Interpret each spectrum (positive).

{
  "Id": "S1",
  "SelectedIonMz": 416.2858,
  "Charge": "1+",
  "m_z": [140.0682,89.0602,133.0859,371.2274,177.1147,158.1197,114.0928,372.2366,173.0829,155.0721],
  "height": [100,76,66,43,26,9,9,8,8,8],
  "ion": ["","C4H9O2+","C6H13O3+","C16H35O9+","","","","","C8H13O4+",""]
}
Tentative composition C18H42NO9+. Class: Organooxygen compounds. A better scan would help confirm this. (p = 0.82). It comes off at 2.1 min.

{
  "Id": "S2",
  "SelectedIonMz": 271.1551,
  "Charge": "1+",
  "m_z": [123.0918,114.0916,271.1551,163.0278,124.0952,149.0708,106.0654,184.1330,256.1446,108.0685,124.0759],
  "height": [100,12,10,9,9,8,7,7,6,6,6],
  "ion": ["C7H11N2+","C6H12NO+","precursor","","","C8H9N2O+","C7H8N+","","","","C7H10NO+"]
}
Tentative composition C15H19N4O+. (p = 0.54). It comes off at 2.1 min.
Chance of each structure for C15H18N4O [M+H]+: 0.23 1,3-bis(5-amino-2-methylphenyl)urea, Cc1ccc(N)cc1NC(=O)Nc1cc(N)ccc1C | 0.07 1,3-bis(3-amino-4-methylphenyl)urea, Cc1ccc(NC(=O)Nc2ccc(C)c(N)c2)cc1N | 0.70 none of these

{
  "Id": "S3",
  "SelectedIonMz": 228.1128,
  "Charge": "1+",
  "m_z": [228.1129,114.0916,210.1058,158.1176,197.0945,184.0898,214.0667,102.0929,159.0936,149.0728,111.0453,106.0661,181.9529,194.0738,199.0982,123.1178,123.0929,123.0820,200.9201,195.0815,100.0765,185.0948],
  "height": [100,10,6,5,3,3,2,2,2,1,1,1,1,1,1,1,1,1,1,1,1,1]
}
Tentative composition C13H14N3O+. It comes off at 2.1 min.

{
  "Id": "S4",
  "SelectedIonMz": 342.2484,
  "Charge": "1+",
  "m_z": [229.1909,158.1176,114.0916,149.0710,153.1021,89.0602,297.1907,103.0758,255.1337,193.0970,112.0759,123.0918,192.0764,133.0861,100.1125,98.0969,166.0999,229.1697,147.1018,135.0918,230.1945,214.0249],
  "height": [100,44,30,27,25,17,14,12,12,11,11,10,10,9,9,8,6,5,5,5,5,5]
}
Tentative composition C15H36NO7+. A better scan would help confirm this. Some main peaks are unassigned, so the spectrum may be mixed. It comes off at 2.1 min.

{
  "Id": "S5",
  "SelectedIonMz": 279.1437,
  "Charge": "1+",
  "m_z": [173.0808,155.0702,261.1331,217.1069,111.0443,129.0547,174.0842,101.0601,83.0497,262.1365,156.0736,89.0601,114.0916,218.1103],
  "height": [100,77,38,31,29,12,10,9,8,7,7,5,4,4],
  "ion": ["C8H13O4+","","C12H21O6+","C10H17O5+","C6H7O2+","C6H9O3+","","C5H9O2+","C5H7O+","","","C4H9O2+","",""]
}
[M+H]+ of C12H22O7; a weak lead is O=C(CCCCC(=O)OCCOCCO)OCCO or something close to it. (p = 0.52). It comes off at 2.1 min.
Chance of each structure for C12H22O7 [M+H]+: 0.27 O=C(CCCCC(=O)OCCOCCO)OCCO | 0.03 6-[2-[2-(2-hydroxyethoxy)ethoxy]ethoxy]-6-oxohexanoic acid, O=C(O)CCCCC(=O)OCCOCCOCCO | 0.70 none of these

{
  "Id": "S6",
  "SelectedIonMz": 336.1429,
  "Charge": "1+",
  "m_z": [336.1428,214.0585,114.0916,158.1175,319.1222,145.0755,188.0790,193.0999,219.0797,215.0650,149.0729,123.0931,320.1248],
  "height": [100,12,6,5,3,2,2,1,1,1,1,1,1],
  "ion": ["precursor","C9H9N3NaO2+","C6H12NO+","C8H16NO2+","","","C8H11N3NaO+","","","","C8H9N2O+","C7H11N2+",""]
}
C16H19N5NaO2+; most likely C16H19N5O2 as [M+Na]+. No structure assigned. (p = 0.88). It comes off at 2.1 min.

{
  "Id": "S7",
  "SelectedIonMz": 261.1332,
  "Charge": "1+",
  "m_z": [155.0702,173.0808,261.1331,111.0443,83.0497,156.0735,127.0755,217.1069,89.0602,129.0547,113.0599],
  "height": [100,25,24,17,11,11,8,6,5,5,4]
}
Probably not a sample metabolite as such: magnesium adduct ion, MgC12H19N3O2+. (p = 0.65). It comes off at 2.1 min.

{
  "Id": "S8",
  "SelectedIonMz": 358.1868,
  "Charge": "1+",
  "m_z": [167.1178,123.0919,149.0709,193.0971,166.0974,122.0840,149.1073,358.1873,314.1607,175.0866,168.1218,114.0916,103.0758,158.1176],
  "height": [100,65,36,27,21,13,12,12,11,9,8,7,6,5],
  "ion": ["C9H15N2O+","C7H11N2+","C8H9N2O+","C10H13N2O2+","C8H12N3O+","","C9H13N2+","precursor","C16H20N5O2+","C10H11N2O+","","C6H12NO+","C5H11O2+","C8H16NO2+"]
}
C18H24N5O3+; most likely C18H23N5O3 as [M+H]+. No structure assigned. (p = 0.87). It comes off at 2.1 min.

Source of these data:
Sample origin: Homo sapiens
MS platform: Q Exactive
Study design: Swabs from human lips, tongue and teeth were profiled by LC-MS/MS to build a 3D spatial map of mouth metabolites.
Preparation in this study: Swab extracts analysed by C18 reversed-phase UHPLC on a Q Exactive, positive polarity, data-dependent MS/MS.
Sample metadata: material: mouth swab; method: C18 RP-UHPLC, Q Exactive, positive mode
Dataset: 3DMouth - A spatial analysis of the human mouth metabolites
